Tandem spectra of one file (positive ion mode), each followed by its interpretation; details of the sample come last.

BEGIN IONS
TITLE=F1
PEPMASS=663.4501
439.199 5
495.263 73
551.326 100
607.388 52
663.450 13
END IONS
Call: [M+H]+ of C42H63O4P; probably Tris(2,4-di-tert-butylphenyl)phosphate, CC(C)(C)c1ccc(OP(=O)(Oc2ccc(C(C)(C)C)cc2C(C)(C)C)Oc2ccc(C(C)(C)C)cc2C(C)(C)C)c(C(C)(C)C)c1 or a near isomer. Likely class: Organic phosphoric acids and derivatives. (p = 0.75). RT = 102 s.
Chance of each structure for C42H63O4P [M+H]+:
Tris(2,4-di-tert-butylphenyl)phosphate, CC(C)(C)c1ccc(OP(=O)(Oc2ccc(C(C)(C)C)cc2C(C)(C)C)Oc2ccc(C(C)(C)C)cc2C(C)(C)C)c(C(C)(C)C)c1 (40%)
tris(3,5-ditert-butylphenyl) phosphate, CC(C)(C)c1cc(OP(=O)(Oc2cc(C(C)(C)C)cc(C(C)(C)C)c2)Oc2cc(C(C)(C)C)cc(C(C)(C)C)c2)cc(C(C)(C)C)c1 (4%)
other (56%)
Peak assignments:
m/z 495.263 C30H40O4P+
m/z 551.326 C34H48O4P+
m/z 607.388 C38H56O4P+ (loss of C4H8)
m/z 663.450 C42H64O4P+ (precursor)

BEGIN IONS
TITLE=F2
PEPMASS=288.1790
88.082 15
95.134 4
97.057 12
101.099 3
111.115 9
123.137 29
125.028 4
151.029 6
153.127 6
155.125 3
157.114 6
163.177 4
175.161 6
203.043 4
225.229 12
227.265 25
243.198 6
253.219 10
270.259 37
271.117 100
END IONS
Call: Tentative composition C14H26NO5+. This scan alone may not settle the call. Much of the strong signal is not assigned to this ion. RT = 117 s

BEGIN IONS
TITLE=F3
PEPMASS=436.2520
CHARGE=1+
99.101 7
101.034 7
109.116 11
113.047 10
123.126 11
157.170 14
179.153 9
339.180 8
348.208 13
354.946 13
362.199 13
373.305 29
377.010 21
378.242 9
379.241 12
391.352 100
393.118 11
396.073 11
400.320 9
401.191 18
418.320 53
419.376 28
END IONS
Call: Fragments with one fitting formula: 157.170 C9H21N2+, 101.034 C3H5N2O2+. RT = 122 s

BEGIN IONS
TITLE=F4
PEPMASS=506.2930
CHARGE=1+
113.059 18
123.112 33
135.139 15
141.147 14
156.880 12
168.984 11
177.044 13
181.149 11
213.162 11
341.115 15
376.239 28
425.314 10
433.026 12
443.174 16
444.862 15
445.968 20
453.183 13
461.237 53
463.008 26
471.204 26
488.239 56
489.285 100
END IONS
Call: Neutral losses: C2H7N to 461.237. Fragments with one fitting formula: 113.059 C6H9O2+. RT = 135 s

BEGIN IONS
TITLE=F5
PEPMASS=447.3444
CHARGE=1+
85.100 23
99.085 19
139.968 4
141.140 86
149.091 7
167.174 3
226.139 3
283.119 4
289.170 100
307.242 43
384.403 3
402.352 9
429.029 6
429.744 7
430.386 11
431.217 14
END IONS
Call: Tentative composition C28H47O4+. This scan alone may not settle the call. Much of the strong signal is not assigned to this ion. RT = 149 s

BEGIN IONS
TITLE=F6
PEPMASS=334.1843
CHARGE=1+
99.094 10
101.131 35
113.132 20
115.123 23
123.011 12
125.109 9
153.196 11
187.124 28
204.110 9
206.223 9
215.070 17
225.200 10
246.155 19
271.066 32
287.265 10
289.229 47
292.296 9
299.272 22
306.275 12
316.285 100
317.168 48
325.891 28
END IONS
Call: Fragments with one fitting formula: 115.123 C6H15N2+, 113.132 C8H17+. RT = 157 s

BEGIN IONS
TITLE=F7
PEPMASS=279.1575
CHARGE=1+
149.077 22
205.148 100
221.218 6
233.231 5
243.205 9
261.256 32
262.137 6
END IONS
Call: The ion is C16H23O4+. This scan alone may not settle the call. Much of the strong signal is not assigned to this ion. RT = 158 s

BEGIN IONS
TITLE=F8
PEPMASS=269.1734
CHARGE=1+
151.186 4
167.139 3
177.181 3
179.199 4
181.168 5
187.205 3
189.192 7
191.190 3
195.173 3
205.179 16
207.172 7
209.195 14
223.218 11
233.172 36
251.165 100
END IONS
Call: The ion is C15H25O4+. This scan alone may not settle the call. RT = 165 s

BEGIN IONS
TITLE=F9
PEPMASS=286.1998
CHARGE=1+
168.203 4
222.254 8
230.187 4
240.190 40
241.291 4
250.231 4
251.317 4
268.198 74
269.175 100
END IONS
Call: The ion is C15H28NO4+. This scan alone may not settle the call. RT = 168 s

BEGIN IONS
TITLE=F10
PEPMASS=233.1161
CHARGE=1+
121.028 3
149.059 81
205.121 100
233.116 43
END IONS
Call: [M+H-H2O]+ of C14H18O4; a weak lead is 5-(4-ethoxyphenyl)-3-methyl-5-oxopentanoic acid, CCOc1ccc(C(=O)CC(C)CC(=O)O)cc1 or something close to it. Likely class: Organooxygen compounds. (p = 0.52). RT = 168 s.
Chance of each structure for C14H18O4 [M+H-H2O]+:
5-(4-ethoxyphenyl)-3-methyl-5-oxopentanoic acid, CCOc1ccc(C(=O)CC(C)CC(=O)O)cc1 (30%)
other (70%)
Peak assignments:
m/z 149.059 C9H9O2+ (loss of C5H8O)
m/z 205.121 C13H17O2+ (loss of CO)
m/z 233.116 C14H17O3+ (precursor)

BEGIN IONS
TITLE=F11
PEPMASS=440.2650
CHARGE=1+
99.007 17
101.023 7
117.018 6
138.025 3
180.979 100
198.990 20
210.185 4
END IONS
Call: [M+NH4]+ of C20H38O7S; probably Docusate, CCCCC(CC)COC(=O)CC(C(=O)OCC(CC)CCCC)S(=O)(=O)O or a near isomer. Likely class: Fatty Acyls. (p = 0.84). RT = 171 s.
Chance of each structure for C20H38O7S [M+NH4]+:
Docusate, CCCCC(CC)COC(=O)CC(C(=O)OCC(CC)CCCC)S(=O)(=O)O (41%)
1,4-dioctoxy-1,4-dioxobutane-2-sulfonic acid, CCCCCCCCOC(=O)CC(C(=O)OCCCCCCCC)S(=O)(=O)O (8%)
CCCC(C)C(CC)OC(=O)CC(C(=O)OC(CC)C(C)CCC)S(=O)(=O)O (6%)
1,4-di(octan-2-yloxy)-1,4-dioxobutane-2-sulfonic acid, CCCCCCC(C)OC(=O)CC(C(=O)OC(C)CCCCCC)S(=O)(=O)O (5%)
1,4-di(octan-3-yloxy)-1,4-dioxobutane-2-sulfonic acid, CCCCCC(CC)OC(=O)CC(C(=O)OC(CC)CCCCC)S(=O)(=O)O (4%)
other (36%)
Peak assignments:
m/z 99.007 C4H3O3+
m/z 101.023 C4H5O3+
m/z 117.018 C4H5O4+
m/z 180.979 C4H5O6S+
m/z 198.990 C4H7O7S+

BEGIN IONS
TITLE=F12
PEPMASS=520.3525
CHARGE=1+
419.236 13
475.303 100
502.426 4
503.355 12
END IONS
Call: Tentative composition C30H51NO4P+. This scan alone may not settle the call. Much of the strong signal is not assigned to this ion. RT = 172 s

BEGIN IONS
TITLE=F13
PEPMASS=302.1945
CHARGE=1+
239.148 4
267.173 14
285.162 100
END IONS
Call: The ion is C15H28NO5+. This scan alone may not settle the call. Much of the strong signal is not assigned to this ion. RT = 173 s

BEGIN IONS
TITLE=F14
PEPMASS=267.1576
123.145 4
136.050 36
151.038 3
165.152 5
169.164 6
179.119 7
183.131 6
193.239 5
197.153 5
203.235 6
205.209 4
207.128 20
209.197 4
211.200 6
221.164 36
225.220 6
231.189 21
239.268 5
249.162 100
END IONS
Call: The ion is C15H23O4+. This scan alone may not settle the call. Much of the strong signal is not assigned to this ion. RT = 173 s

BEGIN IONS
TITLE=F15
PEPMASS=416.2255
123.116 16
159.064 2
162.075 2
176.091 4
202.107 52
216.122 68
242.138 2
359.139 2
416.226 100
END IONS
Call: Tentative composition C20H34NO8+. (p = 0.51). RT = 174 s.
Peak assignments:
m/z 123.116 C9H15+
m/z 176.091 C7H14NO4+
m/z 202.107 C9H16NO4+
m/z 216.122 C10H18NO4+
m/z 416.226 C20H34NO8+ (precursor)

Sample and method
Organism: Homo sapiens
MS platform: LTQ Orbitrap Velos
Preparation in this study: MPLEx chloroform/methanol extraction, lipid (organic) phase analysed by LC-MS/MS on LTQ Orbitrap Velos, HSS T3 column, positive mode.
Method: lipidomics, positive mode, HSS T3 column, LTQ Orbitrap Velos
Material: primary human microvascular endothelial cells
Treatment: icMERS-CoV infection
Time: 12 h
Extract: MPLEx chloroform phase (lipids)
Project: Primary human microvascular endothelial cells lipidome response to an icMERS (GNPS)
